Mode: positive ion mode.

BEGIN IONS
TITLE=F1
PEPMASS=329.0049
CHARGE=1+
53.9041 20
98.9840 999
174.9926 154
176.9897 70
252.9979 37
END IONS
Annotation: Composition C9H19Cl3O4P+; not identified further. Likely class: Organic phosphoric acids and derivatives. What was isolated is the M+2 isotope of that ion. Estimated probability 0.96. Retention time: 625 s. CE 40.

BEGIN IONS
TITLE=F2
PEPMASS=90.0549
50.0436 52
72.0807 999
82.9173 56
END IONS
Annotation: Composition C3H8NO2+; not identified further. May be an in-source fragment. Some main peaks are unassigned, so the spectrum may be mixed. Retention time: 633 s. CE 40.

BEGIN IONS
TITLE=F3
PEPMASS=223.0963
56.0497 11
88.0214 164
98.9840 11
121.0285 26
134.0269 215
149.0232 999 C8H5O3+ (loss of C4H10O)
177.0546 241 C10H9O3+ (loss of C2H6O)
180.0874 10
209.0109 16
END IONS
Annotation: [M+H]+ of C12H14O4, probably Diethyl phthalate, CCOC(=O)c1ccccc1C(=O)OCC. Likely class: Benzene and substituted derivatives. Estimated probability 0.78. Retention time: 628 s. CE 40.
Candidates for C12H14O4 [M+H]+, with the chance of each: 78% Diethyl phthalate, CCOC(=O)c1ccccc1C(=O)OCC; 22% other

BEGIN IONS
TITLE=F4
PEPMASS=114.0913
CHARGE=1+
69.0698 999 C5H9+ (loss of CH3NO)
70.0731 223
72.0806 221 C4H10N+ (loss of C2H2O)
73.0645 133 C4H9O+ (loss of C2H3N)
74.0964 260
80.0575 409
86.0840 142
97.0646 300 C6H9O+ (loss of NH3)
97.0842 285
98.0678 117
END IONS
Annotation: Ion C6H12NO+, likely [M+H]+ of C6H11NO; structure open. Estimated probability 0.85. Retention time: 634 s. CE 40.

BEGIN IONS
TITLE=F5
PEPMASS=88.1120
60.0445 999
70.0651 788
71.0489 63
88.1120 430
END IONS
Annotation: Composition C5H14N+; not identified further. The spectrum may be mixed. Retention time: 634 s. CE 40.

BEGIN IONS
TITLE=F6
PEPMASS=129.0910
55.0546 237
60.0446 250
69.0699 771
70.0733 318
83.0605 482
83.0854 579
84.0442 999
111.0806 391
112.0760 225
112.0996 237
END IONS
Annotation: Neutral losses: H2O to 111.0806, CH2O2 to 83.0854, C2H4O2 to 69.0699. By mass alone: 111.0806 C7H11O+, 84.0442 C4H6NO+, 83.0854 C6H11+, 83.0605 C4H7N2+, 69.0699 C5H9+, 60.0446 C2H6NO+, 55.0546 C4H7+. The spectrum may be mixed. Retention time: 630 s. CE 40.

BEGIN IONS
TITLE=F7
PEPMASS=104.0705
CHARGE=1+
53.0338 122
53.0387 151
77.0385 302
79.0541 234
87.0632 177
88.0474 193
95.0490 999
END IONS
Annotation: Best ion formula, uncertain: C4H10NO2+. Some main peaks are unassigned, so the spectrum may be mixed. Retention time: 626 s. CE 40.

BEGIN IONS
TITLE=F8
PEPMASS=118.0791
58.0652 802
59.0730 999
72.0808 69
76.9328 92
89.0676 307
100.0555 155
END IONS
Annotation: Not annotated. The spectrum may be mixed. Retention time: 634 s. CE 40.

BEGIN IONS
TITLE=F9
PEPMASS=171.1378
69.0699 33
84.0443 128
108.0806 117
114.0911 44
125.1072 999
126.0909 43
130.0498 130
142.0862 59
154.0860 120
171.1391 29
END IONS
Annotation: Best ion formula, uncertain: C10H19O2+. The spectrum may be mixed. Retention time: 632 s. CE 40.

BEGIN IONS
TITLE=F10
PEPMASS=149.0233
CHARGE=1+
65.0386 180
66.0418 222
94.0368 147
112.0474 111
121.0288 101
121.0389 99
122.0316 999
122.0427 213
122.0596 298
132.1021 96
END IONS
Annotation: Best ion formula, uncertain: C8H5O3+. Some main peaks are unassigned, so the spectrum may be mixed. Retention time: 634 s. CE 40.

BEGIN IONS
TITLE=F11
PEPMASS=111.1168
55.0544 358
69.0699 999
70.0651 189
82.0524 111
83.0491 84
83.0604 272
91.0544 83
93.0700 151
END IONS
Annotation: Neutral losses: C3H6 to 69.0699, C4H8 to 55.0544. By mass alone: 69.0699 C5H9+, 55.0544 C4H7+. Retention time: 634 s. CE 40.

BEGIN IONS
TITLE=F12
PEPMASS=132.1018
70.0650 97 C4H8N+ (loss of C2H6O2)
72.0806 12
84.0804 18 C5H10N+ (loss of CH4O2)
86.0963 14
87.0551 22
88.0756 96 C4H10NO+ (loss of C2H4O)
90.0548 426 C3H8NO2+ (loss of C3H6)
114.0912 219 C6H12NO+ (loss of H2O)
115.0500 10
132.1017 999 precursor
END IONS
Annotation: [M+H]+ of C6H13NO2; a weak lead is 4-(2-Hydroxyethyl)morpholine, OCCN1CCOCC1 or something close to it. Estimated probability 0.51. Retention time: 635 s. CE 40.
Candidates for C6H13NO2 [M+H]+, with the chance of each: 51% 4-(2-Hydroxyethyl)morpholine, OCCN1CCOCC1; 49% other

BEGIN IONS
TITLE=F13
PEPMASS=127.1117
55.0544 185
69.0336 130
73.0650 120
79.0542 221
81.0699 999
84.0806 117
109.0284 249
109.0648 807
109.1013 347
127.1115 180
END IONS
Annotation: Neutral losses: H2O to 109.1013, C2H6O to 81.0699. By mass alone: 109.1013 C8H13+, 84.0806 C5H10N+, 81.0699 C6H9+, 73.0650 C4H9O+, 69.0336 C4H5O+, 55.0544 C4H7+. The spectrum may be mixed. Retention time: 624 s. CE 40.

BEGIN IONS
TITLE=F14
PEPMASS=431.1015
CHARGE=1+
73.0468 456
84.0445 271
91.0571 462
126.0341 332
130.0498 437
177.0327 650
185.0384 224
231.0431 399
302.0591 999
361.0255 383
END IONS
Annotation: Neutral losses: C5H7NO3 to 302.0591. Formula candidates: C19H19N4O6S+ (76% of fragment height). Top candidate: [M+H]+ of C19H18N4O6S. Under C19H19N4O6S+: assigned ions: 302.0591 C14H12N3O3S+, 130.0498 C5H8NO3+, 91.0571 C4H11S+, 84.0445 C4H6NO+. Retention time: 626 s. CE 40.

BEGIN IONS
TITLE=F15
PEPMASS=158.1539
57.0700 60 C4H9+
58.0652 91 C3H8N+
75.9353 48
88.0392 144
102.0913 201 C5H12NO+ (loss of C4H8)
112.0759 51
114.0913 68 C6H12NO+ (loss of C3H8)
114.1108 51
116.9615 42
158.1538 999 precursor
END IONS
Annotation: Ion C9H20NO+, likely [M+H]+ of C9H19NO; structure open. Estimated probability 0.87. Retention time: 633 s. CE 40.

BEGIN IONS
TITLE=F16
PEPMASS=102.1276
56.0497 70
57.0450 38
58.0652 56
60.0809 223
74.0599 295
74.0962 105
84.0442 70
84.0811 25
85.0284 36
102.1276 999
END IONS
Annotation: Composition C6H16N+; not identified further. The spectrum may be mixed. Retention time: 631 s. CE 40.

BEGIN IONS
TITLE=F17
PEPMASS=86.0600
68.0495 9 C4H6N+ (loss of H2O)
69.0334 82 C4H5O+ (loss of NH3)
86.0599 999 precursor
END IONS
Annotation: [M+H]+ of C4H7NO; a weak lead is 2-Pyrrolidinone, OC1=NCCC1 or something close to it. Estimated probability 0.67. Retention time: 624 s. CE 40.
Candidates, with the chance of each: 33% 2-Pyrrolidinone, OC1=NCCC1 as [M+H]+; 5% gamma-Aminobutyric acid, NCCCC(=O)O as [M+H-H2O]+; 62% other

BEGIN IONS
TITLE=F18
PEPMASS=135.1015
59.0493 486 C3H7O+ (loss of C3H8O2)
73.0646 999 C4H9O+ (loss of C2H6O2)
95.0496 151
107.0349 135
107.0491 369
END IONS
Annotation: Ion C6H15O3+, likely [M+H]+ of C6H14O3; structure open. Likely class: Organooxygen compounds. Estimated probability 0.71. Retention time: 635 s. CE 40.
Candidates for C6H14O3 [M+H]+, with the chance of each: 37% 1,2,6-Hexanetriol, OCCCCC(O)CO; 20% Diglyme, COCCOCCOC; 7% 2-(2-Ethoxyethoxy)ethanol, CCOCCOCCO; 4% hexane-2,3,4-triol, CCC(O)C(O)C(C)O; 32% other

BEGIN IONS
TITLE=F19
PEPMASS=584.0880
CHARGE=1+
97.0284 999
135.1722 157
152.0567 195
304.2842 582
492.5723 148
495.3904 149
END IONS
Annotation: Best ion formula, uncertain: C15H28N3O17P2+. Retention time: 634 s. CE 40.

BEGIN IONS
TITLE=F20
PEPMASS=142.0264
60.0444 999 C2H6NO+ (loss of H3O3P)
72.0800 768
END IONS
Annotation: Composition C2H9NO4P+; not identified further. A better scan would help confirm this. Estimated probability 0.90. Retention time: 631 s. CE 40.
Candidates for C2H8NO4P [M+H]+, with the chance of each: 34% Ethanolamine phosphate, NCCOP(=O)(O)O; 66% other

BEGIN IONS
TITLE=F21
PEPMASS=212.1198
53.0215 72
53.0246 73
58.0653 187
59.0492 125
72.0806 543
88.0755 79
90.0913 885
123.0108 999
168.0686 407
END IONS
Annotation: By mass alone: 72.0806 C4H10N+, 58.0653 C3H8N+. The spectrum may be mixed. Retention time: 632 s. CE 40.

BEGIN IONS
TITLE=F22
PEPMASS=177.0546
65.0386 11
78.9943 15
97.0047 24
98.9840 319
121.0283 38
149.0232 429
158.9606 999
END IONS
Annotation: Composition C10H9O3+; not identified further. May be an in-source fragment. Some main peaks are unassigned, so the spectrum may be mixed. The spectrum may be mixed. Retention time: 631 s. CE 40.

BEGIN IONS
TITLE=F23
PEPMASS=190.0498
65.0385 27
70.0650 26
93.0334 20
98.0600 197
111.0441 10
116.0705 346
121.0283 121 C7H5O2+ (loss of C3H3NO)
121.0394 34
149.0232 999 C8H5O3+ (loss of C2H3N)
END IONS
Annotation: Best ion formula, uncertain: C10H8NO3+. Estimated probability 0.86. The spectrum may be mixed. Retention time: 625 s. CE 40.

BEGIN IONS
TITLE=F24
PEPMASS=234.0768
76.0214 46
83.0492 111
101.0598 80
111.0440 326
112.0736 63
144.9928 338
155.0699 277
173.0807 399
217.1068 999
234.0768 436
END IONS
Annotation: Best ion formula, uncertain: C7H17NNaO4S+. The spectrum may be mixed. Retention time: 633 s. CE 40.

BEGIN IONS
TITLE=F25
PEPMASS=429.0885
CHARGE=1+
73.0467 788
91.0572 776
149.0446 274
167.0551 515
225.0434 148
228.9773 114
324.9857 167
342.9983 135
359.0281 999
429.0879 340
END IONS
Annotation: Likely siloxane background ion. Estimated probability 0.95. Retention time: 630 s. CE 40.

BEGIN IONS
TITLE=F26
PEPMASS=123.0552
67.0540 27 C5H7+ (loss of CN2O)
79.0540 21
80.0493 151 C5H6N+ (loss of HNCO)
81.0698 92
95.0854 33
96.0444 46 C5H6NO+ (loss of HCN)
105.0742 13
106.0290 17 C6H4NO+ (loss of NH3)
123.0551 999 precursor
END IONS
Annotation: [M+H]+ of C6H6N2O; best candidate, uncertain: Nicotinamide, NC(=O)c1cccnc1. Likely class: Pyridines and derivatives. Estimated probability 0.62. Retention time: 634 s. CE 40.
Candidates for C6H6N2O [M+H]+, with the chance of each: 62% Nicotinamide, NC(=O)c1cccnc1; 38% other

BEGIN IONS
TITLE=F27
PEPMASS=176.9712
78.9944 13
97.0051 20
98.9840 296
121.0286 38
149.0232 387
158.9606 999 CH5O5P2+ (loss of H2O)
176.9735 431
END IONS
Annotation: [M+H]+ of CH6O6P2; a weak lead is Medronic acid, O=P(O)(O)CP(=O)(O)O or something close to it. Likely class: Organic phosphonic acids and derivatives. Estimated probability 0.52. Retention time: 630 s. CE 40.
Candidates for CH6O6P2 [M+H]+, with the chance of each: 48% Medronic acid, O=P(O)(O)CP(=O)(O)O; 52% other

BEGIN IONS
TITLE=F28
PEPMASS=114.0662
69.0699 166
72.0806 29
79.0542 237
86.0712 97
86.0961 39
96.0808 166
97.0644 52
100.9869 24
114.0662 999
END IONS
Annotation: Composition C4H8N3O+; not identified further. This ion alone may not settle the call. The spectrum may be mixed. Retention time: 632 s. CE 40.

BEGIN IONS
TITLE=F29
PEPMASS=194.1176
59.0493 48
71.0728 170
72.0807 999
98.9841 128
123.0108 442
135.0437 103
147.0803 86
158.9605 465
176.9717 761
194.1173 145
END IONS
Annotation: By mass alone: 72.0807 C4H10N+. The spectrum may be mixed. Retention time: 627 s. CE 40.

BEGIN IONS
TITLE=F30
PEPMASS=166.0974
73.0648 126 C4H9O+ (loss of C4H3N3)
74.0600 63 C3H8NO+ (loss of C5H4N2)
83.0601 39
107.0489 47 C7H7O+ (loss of CH5N3)
120.0804 81
124.0868 999 C6H10N3+ (loss of C2H2O)
125.0709 64 C6H9N2O+ (loss of C2H3N)
138.0552 41
149.0705 69 C8H9N2O+ (loss of NH3)
166.0972 315 precursor
END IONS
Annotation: Ion C8H12N3O+, likely [M+H]+ of C8H11N3O; structure open. Estimated probability 0.83. The spectrum may be mixed. Retention time: 628 s. CE 40.

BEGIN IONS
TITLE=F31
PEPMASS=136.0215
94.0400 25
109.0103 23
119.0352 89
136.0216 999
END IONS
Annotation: Best ion formula, uncertain: C7H6NS+. The spectrum may be mixed. Retention time: 627 s. CE 40.

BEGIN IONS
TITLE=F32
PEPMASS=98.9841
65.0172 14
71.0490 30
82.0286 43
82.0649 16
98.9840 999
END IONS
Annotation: Best ion formula, uncertain: H4O4P+. May be an in-source fragment. Retention time: 629 s. CE 40.

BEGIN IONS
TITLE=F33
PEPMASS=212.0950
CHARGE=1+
58.0651 287 C3H8N+
59.0490 126 C3H7O+
72.0807 697 C4H10N+
86.0961 47 C5H12N+
88.0752 78 C4H10NO+
90.0912 987 C4H12NO+
123.0105 82 C3H7O3S+ (loss of C4H11NO)
125.0066 999
170.0632 369
170.0896 49
END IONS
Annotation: Ion C7H18NO4S+, likely [M+H]+ of C7H17NO4S; structure open. Likely class: Organic sulfonic acids and derivatives. Estimated probability 0.74. Retention time: 628 s. CE 40.
Candidates for C7H17NO4S [M+H]+, with the chance of each: 34% C[N+](C)(CCO)CCCS(=O)(=O)[O-]; 4% CCN(CCO)CCCS(=O)(=O)O (in silico); 62% other

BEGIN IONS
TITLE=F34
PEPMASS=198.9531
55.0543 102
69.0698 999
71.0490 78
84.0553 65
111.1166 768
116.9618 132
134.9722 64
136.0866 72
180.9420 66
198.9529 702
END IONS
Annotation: Composition CH6NaO6P2+; not identified further. Some main peaks are unassigned, so the spectrum may be mixed. The spectrum may be mixed. Retention time: 629 s. CE 40.

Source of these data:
MS platform: Thermo Q Exactive HF-X Orbitrap
Run details: method: data-dependent MS/MS, positive mode; run type: pooled QC; material: Brain; chromatography: HILIC; SeQuant ZIC- pHILIC (150 x 2.1mm,5um)
Dataset: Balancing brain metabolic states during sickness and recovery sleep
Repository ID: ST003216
